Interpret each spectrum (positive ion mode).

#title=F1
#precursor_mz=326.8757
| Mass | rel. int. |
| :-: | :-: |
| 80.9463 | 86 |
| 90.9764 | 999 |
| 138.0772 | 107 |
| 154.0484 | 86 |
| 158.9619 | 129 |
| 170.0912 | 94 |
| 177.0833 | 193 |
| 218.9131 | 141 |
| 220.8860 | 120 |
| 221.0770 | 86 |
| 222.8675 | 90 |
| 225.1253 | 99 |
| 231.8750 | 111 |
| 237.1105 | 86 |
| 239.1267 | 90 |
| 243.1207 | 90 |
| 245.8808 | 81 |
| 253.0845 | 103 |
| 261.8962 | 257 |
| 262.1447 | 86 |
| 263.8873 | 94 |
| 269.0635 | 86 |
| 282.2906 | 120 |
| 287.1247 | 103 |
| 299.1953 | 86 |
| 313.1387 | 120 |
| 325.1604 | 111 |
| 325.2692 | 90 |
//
Likely salt cluster ion: C2H4O4Cl2F3Na3K+. This scan alone may not settle the call. Estimated probability 0.95. Retention 9.9 min.

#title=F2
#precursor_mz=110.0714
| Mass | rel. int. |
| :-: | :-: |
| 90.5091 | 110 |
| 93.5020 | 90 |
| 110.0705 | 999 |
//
Composition C5H8N3+; not identified further. This scan alone may not settle the call. Retention 9.9 min.

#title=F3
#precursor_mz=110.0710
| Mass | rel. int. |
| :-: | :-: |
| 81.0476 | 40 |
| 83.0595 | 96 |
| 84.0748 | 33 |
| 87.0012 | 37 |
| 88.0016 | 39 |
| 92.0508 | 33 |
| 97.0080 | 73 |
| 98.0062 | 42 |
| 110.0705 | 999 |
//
C5H8N3+; most likely C5H7N3 as [M+H]+. No structure assigned. Retention 10.0 min.

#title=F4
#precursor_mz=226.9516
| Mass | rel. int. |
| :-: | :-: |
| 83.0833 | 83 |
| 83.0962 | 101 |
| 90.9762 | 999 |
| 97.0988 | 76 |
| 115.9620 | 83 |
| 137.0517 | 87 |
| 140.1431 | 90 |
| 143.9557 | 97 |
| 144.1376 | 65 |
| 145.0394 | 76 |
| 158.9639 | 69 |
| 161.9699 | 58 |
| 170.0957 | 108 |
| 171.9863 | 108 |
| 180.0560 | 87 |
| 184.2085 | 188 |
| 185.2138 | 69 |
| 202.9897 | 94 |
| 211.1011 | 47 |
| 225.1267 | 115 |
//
Likely salt cluster ion: C3HO4F3Na3+. This scan alone may not settle the call. Estimated probability 0.94. Retention 10.0 min.

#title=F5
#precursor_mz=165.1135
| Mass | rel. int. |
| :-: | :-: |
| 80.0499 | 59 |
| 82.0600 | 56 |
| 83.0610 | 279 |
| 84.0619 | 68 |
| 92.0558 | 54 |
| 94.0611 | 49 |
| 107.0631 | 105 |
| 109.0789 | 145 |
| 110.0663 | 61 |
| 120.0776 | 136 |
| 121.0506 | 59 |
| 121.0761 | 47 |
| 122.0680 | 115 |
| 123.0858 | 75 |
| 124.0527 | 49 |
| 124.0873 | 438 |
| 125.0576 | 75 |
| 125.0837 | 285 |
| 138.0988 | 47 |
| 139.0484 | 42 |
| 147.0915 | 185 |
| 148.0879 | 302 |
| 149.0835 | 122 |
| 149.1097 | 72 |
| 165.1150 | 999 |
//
The ion at 83.0610 would be the monomer if this is a proton-bound dimer. Low-mass fragments fit 83.0610 C4H7N2+, 80.0499 C5H6N+. Retention 10.0 min.

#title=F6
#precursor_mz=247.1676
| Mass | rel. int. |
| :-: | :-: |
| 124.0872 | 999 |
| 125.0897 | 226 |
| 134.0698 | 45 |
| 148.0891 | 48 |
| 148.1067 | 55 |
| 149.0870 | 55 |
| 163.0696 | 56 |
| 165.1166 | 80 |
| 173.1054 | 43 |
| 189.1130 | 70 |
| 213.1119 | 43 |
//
Composition C12H19N6+; not identified further. This scan alone may not settle the call. Estimated probability 0.96. Retention 10.0 min.
Peaks:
- m/z 124.0872 C6H10N3+ (loss of C6H9N3)
- m/z 134.0698 C7H8N3+ (loss of C5H11N3)
- m/z 189.1130 C10H13N4+ (loss of C2H6N2)

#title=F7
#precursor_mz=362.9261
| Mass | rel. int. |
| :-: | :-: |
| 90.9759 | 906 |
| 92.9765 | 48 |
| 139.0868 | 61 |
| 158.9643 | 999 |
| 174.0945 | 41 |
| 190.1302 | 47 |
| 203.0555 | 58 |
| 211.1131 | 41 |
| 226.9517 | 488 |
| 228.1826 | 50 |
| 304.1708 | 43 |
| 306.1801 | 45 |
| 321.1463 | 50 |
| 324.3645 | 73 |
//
Reads as inorganic or metal-containing ion. Estimated probability 0.80. Retention 10.0 min.

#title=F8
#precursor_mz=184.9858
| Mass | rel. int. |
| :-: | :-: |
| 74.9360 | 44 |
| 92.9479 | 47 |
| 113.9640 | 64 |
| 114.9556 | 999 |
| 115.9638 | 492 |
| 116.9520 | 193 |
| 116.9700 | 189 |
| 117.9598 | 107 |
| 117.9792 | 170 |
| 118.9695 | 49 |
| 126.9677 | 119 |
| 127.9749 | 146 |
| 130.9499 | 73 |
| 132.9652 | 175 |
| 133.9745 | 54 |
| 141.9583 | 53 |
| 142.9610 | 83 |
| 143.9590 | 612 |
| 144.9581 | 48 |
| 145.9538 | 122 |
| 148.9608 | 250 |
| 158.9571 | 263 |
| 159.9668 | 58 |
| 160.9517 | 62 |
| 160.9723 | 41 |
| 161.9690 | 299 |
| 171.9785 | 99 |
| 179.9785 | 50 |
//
Reads as inorganic or metal-containing ion. Estimated probability 0.80. Retention 10.0 min.

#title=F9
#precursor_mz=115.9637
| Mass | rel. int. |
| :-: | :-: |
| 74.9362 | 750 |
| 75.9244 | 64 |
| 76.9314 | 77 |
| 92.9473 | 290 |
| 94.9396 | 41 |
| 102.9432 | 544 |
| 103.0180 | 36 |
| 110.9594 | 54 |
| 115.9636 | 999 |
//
Reads as inorganic or metal-containing ion. Estimated probability 0.80. Retention 10.0 min.

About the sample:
Source given for the study: Homo sapiens
Instrument: maXis
Sample: material: culture supernatant; strain: Streptococcus sp. SR1; extract: SPE, 100% methanol elution; setting: aerobic; method: C18 reverse phase, positive ESI, maXis Impact HD; medium: brain heart infusion broth
Title: HMP cultures full set
